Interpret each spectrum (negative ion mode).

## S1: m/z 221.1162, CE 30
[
m/z = 43.0202; rel = 3
m/z = 57.0333; rel = 4
m/z = 59.0140; rel = 100; label = C2H3O2-
m/z = 69.0358; rel = 4
m/z = 71.0147; rel = 5; label = C3H3O2-
m/z = 83.0148; rel = 2
m/z = 97.0278; rel = 6; label = C3H6NaO2-
m/z = 113.0196; rel = 3
]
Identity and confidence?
Ion formula probably C11H18NaO3-. This ion alone may not settle the call. The spectrum may be mixed. RT 67 s.

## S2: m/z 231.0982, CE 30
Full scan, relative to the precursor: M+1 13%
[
m/z = 59.0140; rel = 100; label = C2H3O2-
m/z = 84.0450; rel = 5; label = C4H6NO-
m/z = 186.0151; rel = 2
]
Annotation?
Likely formula C9H16N2O5 ([M-H]-, ion C9H15N2O5-). RT 67 s.

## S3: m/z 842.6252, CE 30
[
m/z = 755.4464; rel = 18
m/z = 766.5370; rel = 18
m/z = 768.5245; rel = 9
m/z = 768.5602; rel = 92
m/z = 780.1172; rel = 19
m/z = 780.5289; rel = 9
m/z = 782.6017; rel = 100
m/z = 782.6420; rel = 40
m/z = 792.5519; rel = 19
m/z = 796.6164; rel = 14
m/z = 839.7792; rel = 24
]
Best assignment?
Ion formula probably C47H89NO9P-. The spectrum may be mixed. RT 68 s.

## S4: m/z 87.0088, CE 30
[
m/z = 41.0036; rel = 100; label = C2HO-
m/z = 42.0014; rel = 34
]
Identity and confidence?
Ion formula C3H3O3-; adduct and structure open. RT 69 s.

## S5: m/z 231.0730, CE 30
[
m/z = 44.9974; rel = 2
m/z = 59.0144; rel = 100; label = C2H3O2-
m/z = 84.0466; rel = 14
]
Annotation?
Ion formula probably C7H11N4O5-. The spectrum may be mixed. RT 71 s.

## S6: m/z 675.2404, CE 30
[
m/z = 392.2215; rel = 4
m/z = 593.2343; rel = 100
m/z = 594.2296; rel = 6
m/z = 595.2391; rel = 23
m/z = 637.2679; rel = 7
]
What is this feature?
Formula candidates: C32H39N2O14- (89% of fragment height). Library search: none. RT 71 s.

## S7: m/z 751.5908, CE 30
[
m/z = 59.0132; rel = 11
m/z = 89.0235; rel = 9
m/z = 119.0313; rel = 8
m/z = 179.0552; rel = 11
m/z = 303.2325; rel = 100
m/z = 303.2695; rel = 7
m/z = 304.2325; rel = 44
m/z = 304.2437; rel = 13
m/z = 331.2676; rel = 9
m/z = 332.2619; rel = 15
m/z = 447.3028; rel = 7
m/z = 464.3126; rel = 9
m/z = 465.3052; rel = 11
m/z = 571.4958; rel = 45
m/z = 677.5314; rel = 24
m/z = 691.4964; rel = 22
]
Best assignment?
By mass alone: 89.0235 C3H5O3-, 59.0132 C2H3O2-. No formula scored well. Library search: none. RT 72 s.

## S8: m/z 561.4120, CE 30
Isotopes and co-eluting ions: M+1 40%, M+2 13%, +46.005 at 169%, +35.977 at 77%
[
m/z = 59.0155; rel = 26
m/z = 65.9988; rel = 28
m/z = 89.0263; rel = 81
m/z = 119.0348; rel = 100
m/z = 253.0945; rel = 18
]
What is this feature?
Formula candidates: C29H57N2O8- (85% of fragment height). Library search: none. RT 72 s.

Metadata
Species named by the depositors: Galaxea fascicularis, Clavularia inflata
Instrument: ABI Sciex 6600 TripleTOF
Run details: method: HILIC, negative mode; time: 72 h; treatment: heat stress (33 °C); material: whole coral holobiont; chromatography: HILIC; ACQUITY UPLC BEH Amide (100 x 2.1mm,1.7um)
Data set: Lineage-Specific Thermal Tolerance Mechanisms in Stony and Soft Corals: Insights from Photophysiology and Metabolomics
